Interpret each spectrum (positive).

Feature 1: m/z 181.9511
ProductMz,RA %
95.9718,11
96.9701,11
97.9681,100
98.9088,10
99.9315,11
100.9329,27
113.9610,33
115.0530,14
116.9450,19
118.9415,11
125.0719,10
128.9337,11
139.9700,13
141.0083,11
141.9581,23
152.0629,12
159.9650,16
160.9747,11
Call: Reads as inorganic or metal-containing ion. This scan alone may not settle the call. Eluted at 0.9 min.

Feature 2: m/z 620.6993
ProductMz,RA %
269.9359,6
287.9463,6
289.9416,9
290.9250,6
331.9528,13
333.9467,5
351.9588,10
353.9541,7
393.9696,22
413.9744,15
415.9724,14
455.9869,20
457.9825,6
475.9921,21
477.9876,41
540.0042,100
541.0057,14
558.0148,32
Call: Reads as inorganic or metal-containing ion. Eluted at 1.8 min.

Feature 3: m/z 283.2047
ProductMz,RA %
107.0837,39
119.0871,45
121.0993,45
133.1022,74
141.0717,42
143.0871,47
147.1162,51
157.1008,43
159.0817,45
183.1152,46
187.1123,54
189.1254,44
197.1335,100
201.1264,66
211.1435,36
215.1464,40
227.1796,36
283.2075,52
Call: Best ion formula, uncertain: C20H27O+. Eluted at 2.9 min.
Peak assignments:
- 283.2075 = precursor
- 227.1796 = C17H23+ (loss of C3H4O)
- 201.1264 = C14H17O+ (loss of C6H10)
- 197.1335 = C15H17+ (loss of C5H10O)
- 189.1254 = C13H17O+ (loss of C7H10)
- 187.1123 = C13H15O+ (loss of C7H12)
- 183.1152 = C14H15+
- 159.0817 = C11H11O+
- 157.1008 = C12H13+
- 147.1162 = C11H15+
- 143.0871 = C11H11+
- 141.0717 = C11H9+
- 133.1022 = C10H13+
- 119.0871 = C9H11+
- 107.0837 = C8H11+

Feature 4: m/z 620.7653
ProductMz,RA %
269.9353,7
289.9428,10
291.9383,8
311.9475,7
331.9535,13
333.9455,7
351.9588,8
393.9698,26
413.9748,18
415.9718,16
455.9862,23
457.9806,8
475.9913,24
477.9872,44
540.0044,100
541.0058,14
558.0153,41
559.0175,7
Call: Reads as inorganic or metal-containing ion. Eluted at 6.1 min.

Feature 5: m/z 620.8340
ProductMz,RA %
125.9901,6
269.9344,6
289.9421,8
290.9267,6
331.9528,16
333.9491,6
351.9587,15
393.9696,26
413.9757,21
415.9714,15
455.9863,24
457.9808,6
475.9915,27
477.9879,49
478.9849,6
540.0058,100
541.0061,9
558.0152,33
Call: Reads as inorganic or metal-containing ion. Eluted at 6.3 min.

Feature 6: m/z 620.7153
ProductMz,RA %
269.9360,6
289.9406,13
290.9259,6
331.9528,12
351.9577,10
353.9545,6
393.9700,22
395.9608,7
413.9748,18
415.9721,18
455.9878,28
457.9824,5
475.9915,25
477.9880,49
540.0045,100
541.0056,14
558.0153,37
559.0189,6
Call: Reads as inorganic or metal-containing ion. Eluted at 8.0 min.

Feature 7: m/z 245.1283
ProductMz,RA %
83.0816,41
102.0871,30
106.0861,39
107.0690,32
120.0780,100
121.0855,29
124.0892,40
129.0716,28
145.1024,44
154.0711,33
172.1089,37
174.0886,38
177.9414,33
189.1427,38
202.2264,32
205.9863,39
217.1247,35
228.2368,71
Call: Best ion formula, uncertain: C14H17N2O2+. Some main peaks are unassigned, so the spectrum may be mixed. Eluted at 13.8 min.

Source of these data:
Acquired on: maXis
Sample: run type: blank
Title: Cave Bacteria Metabolic Profiling
